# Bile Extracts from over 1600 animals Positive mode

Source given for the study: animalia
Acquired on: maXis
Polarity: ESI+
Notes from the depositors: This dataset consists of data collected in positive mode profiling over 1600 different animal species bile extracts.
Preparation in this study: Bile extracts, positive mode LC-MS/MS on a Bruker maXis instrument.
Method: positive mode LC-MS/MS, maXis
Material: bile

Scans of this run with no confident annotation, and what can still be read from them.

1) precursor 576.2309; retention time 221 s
mz: 126.027; rel: 100 | mz: 127.028; rel: 9 | mz: 128.022; rel: 6 | mz: 149.134; rel: 9 | mz: 157.106; rel: 6 | mz: 159.124; rel: 12 | mz: 161.135; rel: 6; id: C9H21S+ | mz: 173.131; rel: 5; id: C13H17+ | mz: 177.132; rel: 9 | mz: 189.134; rel: 6
mz: 191.146; rel: 5; id: C10H23OS+ | mz: 197.136; rel: 10; id: C12H21S+ | mz: 199.157; rel: 6 | mz: 208.059; rel: 12; id: C10H10NO4+ | mz: 209.133; rel: 7; id: C16H17+ | mz: 211.152; rel: 10; id: C13H23S+ | mz: 213.170; rel: 5 | mz: 225.169; rel: 7 | mz: 241.168; rel: 10 | mz: 268.185; rel: 5
mz: 281.183; rel: 5 | mz: 307.241; rel: 12; id: C23H31+ | mz: 317.221; rel: 8 | mz: 325.251; rel: 16; id: C23H33O+ | mz: 335.237; rel: 50 | mz: 336.241; rel: 8 | mz: 337.251; rel: 6; id: C24H33O+ | mz: 353.248; rel: 61 | mz: 354.245; rel: 20 | mz: 371.257; rel: 17
mz: 451.191; rel: 7 | mz: 460.248; rel: 14 | mz: 478.263; rel: 17; id: C26H40NO5S+ (H2O4S lost) | mz: 479.259; rel: 10; id: C26H39O8+ (H3NOS2 lost) | mz: 496.265; rel: 22 | mz: 497.277; rel: 7; id: C26H41O9+ (HNS2 lost)
-> Ion formula probably C26H42NO9S2+. Likely class: Steroids and steroid derivatives. A better scan would help confirm this.

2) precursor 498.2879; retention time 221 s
mz: 108.022; rel: 9 | mz: 119.090; rel: 20 | mz: 126.025; rel: 100 | mz: 133.106; rel: 14; id: C7H17S+ | mz: 135.122; rel: 10 | mz: 143.091; rel: 14 | mz: 147.121; rel: 11; id: C8H19S+ | mz: 148.013; rel: 16 | mz: 149.134; rel: 16 | mz: 159.115; rel: 12; id: C12H15+
mz: 161.135; rel: 15; id: C9H21S+ | mz: 171.125; rel: 11 | mz: 175.116; rel: 15; id: C9H19OS+ | mz: 175.149; rel: 8; id: C13H19+ | mz: 177.132; rel: 8; id: C9H21OS+ | mz: 183.123; rel: 11 | mz: 185.141; rel: 20 | mz: 199.145; rel: 20 | mz: 208.065; rel: 21; id: C7H14NO4S+ | mz: 211.152; rel: 13; id: C13H23S+
mz: 213.168; rel: 18; id: C13H25S+ | mz: 215.129; rel: 9; id: C11H19O4+ | mz: 215.183; rel: 9; id: C13H27S+ | mz: 225.141; rel: 9 | mz: 225.158; rel: 9 | mz: 241.166; rel: 16 | mz: 253.197; rel: 10; id: C16H29S+ | mz: 263.172; rel: 9 | mz: 267.169; rel: 9 | mz: 307.237; rel: 16
mz: 319.235; rel: 12 | mz: 335.237; rel: 9 | mz: 337.246; rel: 28 | mz: 338.256; rel: 9; id: C16H36NO6+ | mz: 355.264; rel: 16 | mz: 462.266; rel: 10; id: C26H40NO4S+ (2 H2O lost)
-> Likely formula C26H43NO6S ([M+H]+, ion C26H44NO6S+).

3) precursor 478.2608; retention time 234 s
mz: 121.105; rel: 24 | mz: 126.028; rel: 93 | mz: 133.107; rel: 16 | mz: 143.091; rel: 18 | mz: 145.106; rel: 18; id: C8H17S+ | mz: 147.120; rel: 24; id: C8H19S+ | mz: 157.106; rel: 100; id: C9H17S+ | mz: 159.120; rel: 45; id: C9H19S+ | mz: 161.135; rel: 22; id: C9H21S+ | mz: 171.119; rel: 38; id: C10H19S+
mz: 175.113; rel: 18; id: C12H15O+ | mz: 183.121; rel: 27; id: C11H19S+ | mz: 185.134; rel: 22; id: C11H21S+ | mz: 189.130; rel: 17; id: C10H21OS+ | mz: 195.116; rel: 35; id: C15H15+ | mz: 197.138; rel: 40 | mz: 199.152; rel: 48; id: C12H23S+ | mz: 208.064; rel: 65; id: C7H14NO4S+ | mz: 209.134; rel: 83; id: C13H21S+ | mz: 210.139; rel: 21
mz: 211.151; rel: 42; id: C13H23S+ | mz: 213.168; rel: 25; id: C13H25S+ | mz: 221.130; rel: 17 | mz: 223.147; rel: 28; id: C17H19+ | mz: 225.165; rel: 27 | mz: 227.142; rel: 23; id: C16H19O+ | mz: 227.181; rel: 17 | mz: 237.165; rel: 27 | mz: 315.199; rel: 19; id: C17H31O3S+ | mz: 319.243; rel: 28
mz: 333.221; rel: 23 | mz: 337.254; rel: 51 | mz: 338.253; rel: 18; id: C20H36NOS+ | mz: 458.240; rel: 18 | mz: 462.262; rel: 41 | mz: 464.283; rel: 17
-> Ion formula probably C26H40NO5S+. A better scan would help confirm this.

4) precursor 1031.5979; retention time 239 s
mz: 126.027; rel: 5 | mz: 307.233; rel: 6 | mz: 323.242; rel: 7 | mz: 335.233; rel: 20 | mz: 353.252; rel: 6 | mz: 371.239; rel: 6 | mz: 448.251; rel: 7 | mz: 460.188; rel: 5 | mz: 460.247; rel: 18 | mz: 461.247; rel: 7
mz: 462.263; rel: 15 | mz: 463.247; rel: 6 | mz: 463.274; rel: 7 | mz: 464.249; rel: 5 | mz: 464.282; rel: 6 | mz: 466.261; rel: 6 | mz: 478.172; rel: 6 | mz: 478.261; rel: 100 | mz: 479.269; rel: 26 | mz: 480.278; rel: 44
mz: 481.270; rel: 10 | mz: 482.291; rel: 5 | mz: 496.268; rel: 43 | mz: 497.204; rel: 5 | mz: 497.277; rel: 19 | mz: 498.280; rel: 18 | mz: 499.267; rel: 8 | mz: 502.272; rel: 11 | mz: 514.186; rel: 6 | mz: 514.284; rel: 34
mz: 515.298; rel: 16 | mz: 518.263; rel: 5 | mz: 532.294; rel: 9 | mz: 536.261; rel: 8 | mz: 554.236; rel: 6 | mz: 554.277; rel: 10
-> Ion formula probably C52H91N2O14S2+. A better scan would help confirm this.

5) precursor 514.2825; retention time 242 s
mz: 126.027; rel: 61 | mz: 145.106; rel: 12 | mz: 147.122; rel: 10 | mz: 157.103; rel: 10; id: C9H17S+ | mz: 159.120; rel: 12; id: C9H19S+ | mz: 171.121; rel: 8; id: C10H19S+ | mz: 183.120; rel: 10; id: C11H19S+ | mz: 185.135; rel: 13; id: C11H21S+ | mz: 197.135; rel: 15; id: C12H21S+ | mz: 199.150; rel: 30; id: C12H23S+
mz: 208.066; rel: 21 | mz: 209.134; rel: 17 | mz: 211.148; rel: 16; id: C16H19+ | mz: 213.165; rel: 12 | mz: 215.145; rel: 10; id: C12H23OS+ | mz: 223.151; rel: 9; id: C14H23S+ | mz: 225.168; rel: 12; id: C14H25S+ | mz: 227.145; rel: 35 | mz: 229.155; rel: 9 | mz: 235.150; rel: 17
mz: 239.180; rel: 9; id: C18H23+ | mz: 243.138; rel: 9; id: C16H19O2+ | mz: 243.176; rel: 8 | mz: 253.163; rel: 19 | mz: 267.172; rel: 10; id: C19H23O+ | mz: 307.238; rel: 22 | mz: 317.225; rel: 37; id: C24H29+ | mz: 335.235; rel: 100; id: C24H31O+ | mz: 336.242; rel: 28 | mz: 337.253; rel: 23
mz: 353.247; rel: 56 | mz: 354.244; rel: 8 | mz: 460.254; rel: 27; id: C26H38NO4S+ (3 H2O lost) | mz: 461.258; rel: 11 | mz: 462.264; rel: 20 | mz: 478.260; rel: 23; id: C26H40NO5S+ (2 H2O lost)
-> Likely formula C26H43NO7S ([M+H]+, ion C26H44NO7S+). Likely class: Steroids and steroid derivatives.
Ranked candidates for C26H43NO7S [M+H]+: 7-oxo-taurodeoxycholate, CC(CCC(=O)NCCS(=O)(=O)O)C1CCC2C3C(=O)CC4CC(O)CCC4(C)C3CC(O)C12C: 0.11 | CC(CCC(=O)NCCS(=O)(=O)O)C1CCC2C3C(=O)C(O)C4CC(O)CCC4(C)C3CCC12C (in silico): 0.06 | something else: 0.83

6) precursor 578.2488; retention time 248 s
mz: 123.082; rel: 16 | mz: 126.028; rel: 100 | mz: 133.107; rel: 10 | mz: 145.114; rel: 9 | mz: 147.122; rel: 15 | mz: 147.984; rel: 10 | mz: 148.008; rel: 28 | mz: 159.124; rel: 14 | mz: 185.135; rel: 7; id: C11H21S+ | mz: 199.151; rel: 8; id: C12H23S+
mz: 201.166; rel: 15; id: C12H25S+ | mz: 203.146; rel: 14; id: C11H23OS+ | mz: 208.058; rel: 15 | mz: 213.172; rel: 22 | mz: 215.181; rel: 12; id: C13H27S+ | mz: 227.188; rel: 10 | mz: 229.163; rel: 14; id: C13H25OS+ | mz: 241.158; rel: 17; id: C17H21O+ | mz: 243.179; rel: 8; id: C14H27OS+ | mz: 245.194; rel: 21; id: C14H29OS+
mz: 319.213; rel: 8 | mz: 319.241; rel: 9; id: C24H31+ | mz: 335.227; rel: 8 | mz: 337.248; rel: 56 | mz: 338.255; rel: 19; id: C16H36NO6+ | mz: 339.264; rel: 15; id: C24H35O+ | mz: 355.263; rel: 56 | mz: 356.271; rel: 23 | mz: 462.249; rel: 17 | mz: 464.281; rel: 38; id: C22H42NO9+
mz: 480.281; rel: 40; id: C26H42NO5S+ (H2O4S lost) | mz: 481.267; rel: 16 | mz: 482.233; rel: 15 | mz: 516.205; rel: 8; id: C24H38NO7S2+ (C2H6O2 lost) | mz: 536.217; rel: 13 | mz: 554.251; rel: 9
-> Ion formula probably C26H44NO9S2+. A better scan would help confirm this.

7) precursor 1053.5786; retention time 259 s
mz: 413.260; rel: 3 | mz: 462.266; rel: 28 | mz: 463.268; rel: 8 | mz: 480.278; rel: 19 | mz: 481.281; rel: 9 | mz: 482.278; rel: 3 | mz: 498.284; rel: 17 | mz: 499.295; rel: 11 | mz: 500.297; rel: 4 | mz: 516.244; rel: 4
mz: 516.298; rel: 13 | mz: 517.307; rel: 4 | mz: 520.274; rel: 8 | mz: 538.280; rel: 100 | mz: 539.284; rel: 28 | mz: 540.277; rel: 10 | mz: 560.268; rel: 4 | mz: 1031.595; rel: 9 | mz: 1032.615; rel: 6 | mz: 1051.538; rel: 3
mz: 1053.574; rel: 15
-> Ion formula C52H90N2NaO14S2+; adduct and structure open. Much of the strong signal is not assigned to this ion.

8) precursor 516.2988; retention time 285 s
mz: 126.027; rel: 48 | mz: 133.106; rel: 10; id: C7H17S+ | mz: 135.120; rel: 9 | mz: 159.124; rel: 9 | mz: 171.125; rel: 8 | mz: 175.152; rel: 11; id: C10H23S+ | mz: 187.151; rel: 8; id: C11H23S+ | mz: 199.149; rel: 21; id: C15H19+ | mz: 201.167; rel: 22; id: C12H25S+ | mz: 208.068; rel: 34
mz: 209.134; rel: 18; id: C13H21S+ | mz: 211.150; rel: 12; id: C13H23S+ | mz: 213.168; rel: 11; id: C13H25S+ | mz: 215.181; rel: 21; id: C13H27S+ | mz: 217.163; rel: 10; id: C12H25OS+ | mz: 227.149; rel: 26 | mz: 227.175; rel: 16 | mz: 229.161; rel: 22; id: C13H25OS+ | mz: 229.189; rel: 9 | mz: 239.180; rel: 10
mz: 244.179; rel: 8 | mz: 274.106; rel: 11; id: C15H16NO4+ | mz: 319.244; rel: 23 | mz: 320.251; rel: 11 | mz: 321.260; rel: 21 | mz: 337.253; rel: 52 | mz: 338.251; rel: 10 | mz: 339.265; rel: 41; id: C24H35O+ | mz: 340.267; rel: 11 | mz: 354.172; rel: 13; id: C18H28NO4S+
mz: 462.266; rel: 55; id: C26H40NO4S+ (3 H2O lost) | mz: 463.267; rel: 11 | mz: 464.281; rel: 100 | mz: 465.286; rel: 30 | mz: 502.219; rel: 25 | mz: 503.219; rel: 8
-> Ion formula C26H46NO7S+; adduct and structure open. Likely class: Steroids and steroid derivatives.
